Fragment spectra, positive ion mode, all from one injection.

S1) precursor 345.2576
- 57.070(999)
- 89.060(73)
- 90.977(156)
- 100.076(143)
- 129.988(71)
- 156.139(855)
C17H34N3O4+; most likely C17H33N3O4 as [M+H]+. No structure assigned. The selected precursor is its M+1 isotope peak. Eluted at 2.7 min.

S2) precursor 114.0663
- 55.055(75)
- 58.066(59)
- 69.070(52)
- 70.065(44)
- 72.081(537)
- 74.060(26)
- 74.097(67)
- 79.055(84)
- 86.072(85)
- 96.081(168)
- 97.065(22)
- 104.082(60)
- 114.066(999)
C4H8N3O+; most likely C4H7N3O as [M+H]+. No structure assigned. Eluted at 2.7 min.

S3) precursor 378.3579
- 57.070(999) "C4H9+"
- 58.074(110)
- 85.101(91) "C6H13+"
- 87.044(77) "C4H7O2+"
- 89.060(477)
- 100.076(85)
- 125.097(67) "C8H13O+"
- 151.096(74) "C6H15O4+"
- 151.983(75)
- 156.139(635) "C9H18NO+"
- 157.142(271)
- 255.231(288)
- 332.294(155)
- 350.377(72)
Tentative composition C21H48NO4+. This scan alone may not settle the call. Eluted at 2.7 min.
